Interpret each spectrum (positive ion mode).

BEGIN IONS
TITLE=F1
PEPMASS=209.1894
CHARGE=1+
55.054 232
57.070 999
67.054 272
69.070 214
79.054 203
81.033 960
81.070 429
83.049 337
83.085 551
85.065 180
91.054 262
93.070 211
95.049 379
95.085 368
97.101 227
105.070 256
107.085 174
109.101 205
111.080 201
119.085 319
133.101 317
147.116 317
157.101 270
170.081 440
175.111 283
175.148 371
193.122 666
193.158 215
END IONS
Fragments with one fitting formula: 111.080 C7H11O+, 109.101 C8H13+, 107.085 C8H11+, 97.101 C7H13+, 95.085 C7H11+, 95.049 C6H7O+, 93.070 C7H9+, 85.065 C5H9O+, 83.085 C6H11+, 83.049 C5H7O+, 81.070 C6H9+, 81.033 C5H5O+, 79.054 C6H7+, 69.070 C5H9+, 67.054 C5H7+, 57.070 C4H9+, 55.054 C4H7+. RT = 0.2 min

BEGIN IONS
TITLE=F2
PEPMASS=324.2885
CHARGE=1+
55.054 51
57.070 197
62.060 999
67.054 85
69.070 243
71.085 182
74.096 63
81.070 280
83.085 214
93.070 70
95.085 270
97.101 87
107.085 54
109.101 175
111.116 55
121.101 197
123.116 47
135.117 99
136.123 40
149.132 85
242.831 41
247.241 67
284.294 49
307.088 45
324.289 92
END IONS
A weak lead: NAE 18:2, C20H37NO2, [M+H]+. RT = 3.3 min.
Assigned peaks: 324.289 = precursor | 247.241 = C18H31+ | 149.132 = C11H17+ | 135.117 = C10H15+ | 123.116 = C9H15+ | 121.101 = C9H13+ | 111.116 = C8H15+ | 109.101 = C8H13+ | 107.085 = C8H11+ | 97.101 = C7H13+ | 95.085 = C7H11+ | 93.070 = C7H9+ | 83.085 = C6H11+ | 81.070 = C6H9+ | 74.096 = C4H12N+ | 71.085 = C5H11+ | 69.070 = C5H9+ | 67.054 = C5H7+ | 62.060 = C2H8NO+ | 57.070 = C4H9+ | 55.054 = C4H7+

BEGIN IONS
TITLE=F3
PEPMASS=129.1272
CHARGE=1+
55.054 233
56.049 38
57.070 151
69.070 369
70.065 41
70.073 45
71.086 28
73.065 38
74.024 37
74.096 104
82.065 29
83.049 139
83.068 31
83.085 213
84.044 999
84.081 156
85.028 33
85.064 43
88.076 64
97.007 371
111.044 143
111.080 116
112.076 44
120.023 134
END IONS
Losses from the precursor: C2H6O to 83.085. Fragments with one fitting formula: 84.081 C5H10N+, 83.085 C6H11+, 74.096 C4H12N+, 69.070 C5H9+, 57.070 C4H9+, 55.054 C4H7+. RT = 3.5 min

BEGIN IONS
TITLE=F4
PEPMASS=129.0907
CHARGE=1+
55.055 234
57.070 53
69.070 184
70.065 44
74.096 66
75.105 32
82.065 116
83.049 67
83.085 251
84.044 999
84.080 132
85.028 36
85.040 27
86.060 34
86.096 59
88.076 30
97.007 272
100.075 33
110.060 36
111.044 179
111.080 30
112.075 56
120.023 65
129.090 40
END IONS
Losses from the precursor: CH2O2 to 83.085, C2H4O2 to 69.070. Fragments with one fitting formula: 84.080 C5H10N+, 84.044 C4H6NO+, 83.085 C6H11+, 83.049 C5H7O+, 82.065 C5H8N+, 69.070 C5H9+, 57.070 C4H9+, 55.055 C4H7+. RT = 3.8 min

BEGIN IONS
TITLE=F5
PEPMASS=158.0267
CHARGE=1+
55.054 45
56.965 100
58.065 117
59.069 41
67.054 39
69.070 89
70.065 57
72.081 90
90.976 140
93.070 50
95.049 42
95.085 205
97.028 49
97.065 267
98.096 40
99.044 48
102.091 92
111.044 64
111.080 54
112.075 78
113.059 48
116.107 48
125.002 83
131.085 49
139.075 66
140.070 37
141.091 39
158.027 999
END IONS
Tentative composition C6H8NO2S+. This spectrum alone may not be enough to confirm it. RT = 4.8 min

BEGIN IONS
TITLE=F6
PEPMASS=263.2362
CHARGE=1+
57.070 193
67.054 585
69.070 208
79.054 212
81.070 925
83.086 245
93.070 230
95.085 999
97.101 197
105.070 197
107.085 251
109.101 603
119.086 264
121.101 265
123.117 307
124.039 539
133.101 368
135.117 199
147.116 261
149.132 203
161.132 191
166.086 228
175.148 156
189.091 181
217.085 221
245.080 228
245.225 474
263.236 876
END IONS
The ion is C18H31O+. RT = 5.3 min.
Assigned peaks: 263.236 = precursor | 245.225 = C18H29+ | 175.148 = C13H19+ | 161.132 = C12H17+ | 149.132 = C11H17+ | 147.116 = C11H15+ | 135.117 = C10H15+ | 133.101 = C10H13+ | 123.117 = C9H15+ | 121.101 = C9H13+ | 119.086 = C9H11+ | 109.101 = C8H13+ | 107.085 = C8H11+ | 105.070 = C8H9+ | 97.101 = C7H13+ | 95.085 = C7H11+ | 93.070 = C7H9+ | 83.086 = C6H11+ | 81.070 = C6H9+ | 79.054 = C6H7+ | 69.070 = C5H9+ | 67.054 = C5H7+ | 57.070 = C4H9+

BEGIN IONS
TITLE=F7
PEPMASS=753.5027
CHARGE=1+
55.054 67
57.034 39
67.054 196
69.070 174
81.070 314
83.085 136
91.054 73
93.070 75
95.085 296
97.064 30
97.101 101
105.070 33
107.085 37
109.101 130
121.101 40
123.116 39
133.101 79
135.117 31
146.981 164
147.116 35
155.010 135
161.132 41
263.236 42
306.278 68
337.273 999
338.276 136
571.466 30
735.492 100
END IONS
Losses from the precursor: H2O to 735.492. Fragments with one fitting formula: 133.101 C10H13+, 109.101 C8H13+, 97.101 C7H13+, 95.085 C7H11+, 93.070 C7H9+, 91.054 C7H7+, 83.085 C6H11+, 81.070 C6H9+, 69.070 C5H9+, 67.054 C5H7+, 55.054 C4H7+. RT = 8.3 min

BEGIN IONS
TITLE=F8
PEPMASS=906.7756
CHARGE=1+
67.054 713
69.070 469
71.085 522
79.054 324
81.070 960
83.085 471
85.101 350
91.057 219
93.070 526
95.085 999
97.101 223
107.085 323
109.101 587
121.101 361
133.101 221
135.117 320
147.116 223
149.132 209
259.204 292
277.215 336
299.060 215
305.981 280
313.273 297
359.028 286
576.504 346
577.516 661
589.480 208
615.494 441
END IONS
Tentative composition C55H104NO8+. RT = 10.3 min.
Assigned peaks: 589.480 = C37H65O5+ | 577.516 = C37H69O4+ | 313.273 = C19H37O3+ | 277.215 = C18H29O2+ | 259.204 = C18H27O+ | 149.132 = C11H17+ | 147.116 = C11H15+ | 135.117 = C10H15+ | 133.101 = C10H13+ | 121.101 = C9H13+ | 109.101 = C8H13+ | 107.085 = C8H11+ | 97.101 = C7H13+ | 95.085 = C7H11+ | 93.070 = C7H9+ | 85.101 = C6H13+ | 83.085 = C6H11+ | 81.070 = C6H9+ | 79.054 = C6H7+ | 71.085 = C5H11+ | 69.070 = C5H9+ | 67.054 = C5H7+

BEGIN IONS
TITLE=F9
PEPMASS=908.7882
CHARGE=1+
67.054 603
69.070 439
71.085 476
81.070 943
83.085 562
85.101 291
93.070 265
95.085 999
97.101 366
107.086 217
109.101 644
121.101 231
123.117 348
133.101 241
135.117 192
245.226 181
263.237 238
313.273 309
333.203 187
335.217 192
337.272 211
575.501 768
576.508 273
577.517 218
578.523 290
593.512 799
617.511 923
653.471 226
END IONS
Tentative composition C55H106NO8+. RT = 11.0 min.
Assigned peaks: 593.512 = C37H69O5+ | 577.517 = C37H69O4+ | 575.501 = C37H67O4+ | 337.272 = C21H37O3+ | 313.273 = C19H37O3+ | 263.237 = C18H31O+ | 245.226 = C18H29+ | 135.117 = C10H15+ | 133.101 = C10H13+ | 123.117 = C9H15+ | 121.101 = C9H13+ | 109.101 = C8H13+ | 107.086 = C8H11+ | 97.101 = C7H13+ | 95.085 = C7H11+ | 93.070 = C7H9+ | 85.101 = C6H13+ | 83.085 = C6H11+ | 81.070 = C6H9+ | 71.085 = C5H11+ | 69.070 = C5H9+ | 67.054 = C5H7+

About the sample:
MS platform: Q Exactive
Study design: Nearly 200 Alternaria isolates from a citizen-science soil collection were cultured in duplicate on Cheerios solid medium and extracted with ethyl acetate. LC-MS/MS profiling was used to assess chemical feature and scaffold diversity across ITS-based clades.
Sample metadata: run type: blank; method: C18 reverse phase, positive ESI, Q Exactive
Title: Chemical and Genetic Fungal Diversity
Tags: LCMS, ALTERNARIA
MassIVE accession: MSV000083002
